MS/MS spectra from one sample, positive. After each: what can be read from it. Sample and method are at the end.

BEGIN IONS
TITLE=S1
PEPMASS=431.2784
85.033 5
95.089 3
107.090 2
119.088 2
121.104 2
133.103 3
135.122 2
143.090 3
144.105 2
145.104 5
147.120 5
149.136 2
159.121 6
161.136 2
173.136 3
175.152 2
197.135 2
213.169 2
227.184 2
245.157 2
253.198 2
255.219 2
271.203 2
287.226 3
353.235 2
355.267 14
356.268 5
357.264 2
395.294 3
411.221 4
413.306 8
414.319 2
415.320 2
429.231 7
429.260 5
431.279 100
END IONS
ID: Best ion formula, uncertain: C24H40NaO5+. tR 326 s.

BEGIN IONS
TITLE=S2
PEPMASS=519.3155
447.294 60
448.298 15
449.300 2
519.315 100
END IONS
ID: C24H48NaO10+; most likely C24H48O10 as [M+Na]+. No structure assigned. tR 310 s.
Chance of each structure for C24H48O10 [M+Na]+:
CC(O)COC(C)COC(C)COC(C)COC(C)COC(C)COC(C)COCCC(=O)O (0.22)
CC(O)COC(C)COC(C)COC(C)COC(C)COC(C)COC(C)COC(C)C(=O)O (in silico) (0.04)
CCCCCCCOCCOCCOCCOCCOCCOCCOCCOCCC(=O)O (0.03)
CC(CO)OCC(C)OCC(C)OCC(C)OCC(C)OCC(C)OCC(C)OCCC(=O)O (in silico) (0.03)
other (0.68)

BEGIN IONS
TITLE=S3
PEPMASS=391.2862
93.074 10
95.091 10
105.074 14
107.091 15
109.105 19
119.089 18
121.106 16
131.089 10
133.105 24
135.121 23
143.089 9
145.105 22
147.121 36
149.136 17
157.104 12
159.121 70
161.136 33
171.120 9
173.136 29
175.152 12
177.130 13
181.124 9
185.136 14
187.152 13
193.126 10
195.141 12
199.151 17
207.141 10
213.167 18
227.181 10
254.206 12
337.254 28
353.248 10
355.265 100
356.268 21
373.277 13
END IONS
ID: Composition C24H39O4+; not identified further. A better scan would help confirm this. Some main peaks are unassigned, so the spectrum may be mixed. tR 304 s.

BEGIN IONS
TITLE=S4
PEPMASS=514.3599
103.080 6
112.116 5
131.075 26
132.078 3
146.101 4
259.184 15
287.178 5
370.244 3
413.268 3
447.295 100 C23H43O8+ (loss of CH9NO2)
END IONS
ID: Best ion formula, uncertain: C24H52NO10+. A better scan would help confirm this. tR 314 s.

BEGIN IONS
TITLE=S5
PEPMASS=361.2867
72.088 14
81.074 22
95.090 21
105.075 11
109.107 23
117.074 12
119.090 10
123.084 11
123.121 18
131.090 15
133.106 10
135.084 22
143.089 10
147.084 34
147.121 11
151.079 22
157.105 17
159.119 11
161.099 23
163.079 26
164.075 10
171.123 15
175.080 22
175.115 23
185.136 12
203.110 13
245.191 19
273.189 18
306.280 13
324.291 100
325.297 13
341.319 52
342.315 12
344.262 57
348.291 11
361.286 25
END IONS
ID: Composition C22H37N2O2+; not identified further. A better scan would help confirm this. Some main peaks are unassigned, so the spectrum may be mixed. tR 306 s.

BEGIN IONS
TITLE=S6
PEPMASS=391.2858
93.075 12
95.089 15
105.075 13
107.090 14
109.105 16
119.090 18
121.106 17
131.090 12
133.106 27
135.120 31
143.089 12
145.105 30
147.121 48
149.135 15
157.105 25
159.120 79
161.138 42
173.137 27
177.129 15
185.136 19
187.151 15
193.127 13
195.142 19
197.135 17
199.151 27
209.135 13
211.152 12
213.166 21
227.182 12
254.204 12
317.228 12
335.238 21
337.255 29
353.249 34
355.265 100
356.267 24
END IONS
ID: Composition C24H39O4+; not identified further. A better scan would help confirm this. Some main peaks are unassigned, so the spectrum may be mixed. tR 306 s.

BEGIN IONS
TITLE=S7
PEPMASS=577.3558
142.943 2
176.111 1
263.141 1
289.194 4
317.186 1
505.335 36 C24H50NaO9+ (loss of C3H4O2)
506.337 9
507.345 2
577.356 100 precursor
END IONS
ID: C27H54NaO11+; most likely C27H54O11 as [M+Na]+. No structure assigned. This ion alone may not settle the call. tR 327 s.

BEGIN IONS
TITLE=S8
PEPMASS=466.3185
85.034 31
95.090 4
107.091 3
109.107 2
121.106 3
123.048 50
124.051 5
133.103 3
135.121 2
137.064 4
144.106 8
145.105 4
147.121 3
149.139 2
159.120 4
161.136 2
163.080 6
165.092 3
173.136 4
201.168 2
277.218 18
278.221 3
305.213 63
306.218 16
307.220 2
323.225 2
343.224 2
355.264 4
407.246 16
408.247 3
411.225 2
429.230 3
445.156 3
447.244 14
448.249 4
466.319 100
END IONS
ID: Composition C26H44NO6+; not identified further. tR 315 s.

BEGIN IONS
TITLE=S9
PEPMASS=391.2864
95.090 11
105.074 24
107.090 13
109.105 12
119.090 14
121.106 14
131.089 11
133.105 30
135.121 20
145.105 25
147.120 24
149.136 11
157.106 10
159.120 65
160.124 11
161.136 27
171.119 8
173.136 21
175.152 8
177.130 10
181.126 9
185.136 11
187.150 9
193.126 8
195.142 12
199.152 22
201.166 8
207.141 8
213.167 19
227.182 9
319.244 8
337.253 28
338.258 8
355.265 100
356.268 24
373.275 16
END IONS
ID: Composition C24H39O4+; not identified further. A better scan would help confirm this. Some main peaks are unassigned, so the spectrum may be mixed. tR 311 s.

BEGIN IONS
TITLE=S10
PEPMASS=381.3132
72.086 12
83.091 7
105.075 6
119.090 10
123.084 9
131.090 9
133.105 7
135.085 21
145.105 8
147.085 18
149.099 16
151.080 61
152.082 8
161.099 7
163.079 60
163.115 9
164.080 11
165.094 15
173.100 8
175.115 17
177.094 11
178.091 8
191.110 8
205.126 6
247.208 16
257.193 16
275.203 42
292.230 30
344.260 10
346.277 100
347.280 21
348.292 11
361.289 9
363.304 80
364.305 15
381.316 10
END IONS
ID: Best ion formula, uncertain: C22H41N2O3+. A better scan would help confirm this. Some main peaks are unassigned, so the spectrum may be mixed. tR 318 s.

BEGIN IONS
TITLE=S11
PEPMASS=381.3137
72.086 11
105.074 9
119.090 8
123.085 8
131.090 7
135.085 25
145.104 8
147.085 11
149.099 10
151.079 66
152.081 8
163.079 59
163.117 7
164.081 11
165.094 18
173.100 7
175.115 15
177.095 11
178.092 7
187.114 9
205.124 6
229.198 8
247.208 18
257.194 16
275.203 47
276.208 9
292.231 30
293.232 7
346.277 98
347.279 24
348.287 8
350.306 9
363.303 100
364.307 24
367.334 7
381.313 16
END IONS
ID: Best ion formula, uncertain: C22H41N2O3+. A better scan would help confirm this. tR 320 s.

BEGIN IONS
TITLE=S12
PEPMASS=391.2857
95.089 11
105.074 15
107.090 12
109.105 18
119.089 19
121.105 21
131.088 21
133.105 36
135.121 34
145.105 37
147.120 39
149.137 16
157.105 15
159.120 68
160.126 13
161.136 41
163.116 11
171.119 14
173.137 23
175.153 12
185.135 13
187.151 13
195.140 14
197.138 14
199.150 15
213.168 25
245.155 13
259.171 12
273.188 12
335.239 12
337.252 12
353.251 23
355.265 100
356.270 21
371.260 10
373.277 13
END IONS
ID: Composition C24H39O4+; not identified further. A better scan would help confirm this. Some main peaks are unassigned, so the spectrum may be mixed. tR 308 s.

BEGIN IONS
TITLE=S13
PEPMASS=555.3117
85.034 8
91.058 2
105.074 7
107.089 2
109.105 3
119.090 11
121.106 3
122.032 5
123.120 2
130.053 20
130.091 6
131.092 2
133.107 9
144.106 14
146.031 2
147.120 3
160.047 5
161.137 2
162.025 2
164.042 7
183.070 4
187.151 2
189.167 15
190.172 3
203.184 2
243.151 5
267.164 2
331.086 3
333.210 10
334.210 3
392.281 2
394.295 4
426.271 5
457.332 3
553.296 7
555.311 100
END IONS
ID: Mass differences fit H3PO4 to 457.332, C5H7NO3 to 426.271. No formula scored well. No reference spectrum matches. tR 318 s.

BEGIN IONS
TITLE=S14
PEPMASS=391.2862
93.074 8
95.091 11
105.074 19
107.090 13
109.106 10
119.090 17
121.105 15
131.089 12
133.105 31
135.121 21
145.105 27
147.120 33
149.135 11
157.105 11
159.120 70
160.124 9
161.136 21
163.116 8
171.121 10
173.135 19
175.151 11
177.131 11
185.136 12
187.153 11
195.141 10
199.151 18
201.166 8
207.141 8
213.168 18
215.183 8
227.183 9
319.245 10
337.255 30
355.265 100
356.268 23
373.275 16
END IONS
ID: Composition C24H39O4+; not identified further. A better scan would help confirm this. Some main peaks are unassigned, so the spectrum may be mixed. tR 312 s.

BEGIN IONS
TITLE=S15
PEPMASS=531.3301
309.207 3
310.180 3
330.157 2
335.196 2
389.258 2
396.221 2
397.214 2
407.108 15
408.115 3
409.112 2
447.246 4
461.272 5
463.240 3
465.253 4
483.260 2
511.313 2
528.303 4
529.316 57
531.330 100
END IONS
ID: Formula candidates: C26H47N2O9+, score 0.18. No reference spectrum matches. tR 319 s.

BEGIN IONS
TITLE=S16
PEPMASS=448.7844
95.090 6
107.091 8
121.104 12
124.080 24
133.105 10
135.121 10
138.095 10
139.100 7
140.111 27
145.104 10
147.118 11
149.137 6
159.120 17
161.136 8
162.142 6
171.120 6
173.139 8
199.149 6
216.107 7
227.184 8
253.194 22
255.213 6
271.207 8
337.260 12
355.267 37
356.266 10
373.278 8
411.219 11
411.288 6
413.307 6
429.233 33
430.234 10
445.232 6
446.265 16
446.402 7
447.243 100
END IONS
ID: No formula scored well. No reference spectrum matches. tR 313 s.

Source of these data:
Organism: Mus musculus
Mass spectrometer: impact
Material: feces
Infection phase: post
Health: Chagas disease (infected)
Latitude and longitude as deposited: 32.84 N, 117.26 W
Method: LC-MS C18 positive ESI, maXis Impact
Treatment: Trypanosoma cruzi infection (CL+Luc)
Time: day 7 post-infection
Extract: 50% methanol
Keywords: Chagas, fecal, Trypanosoma cruzi
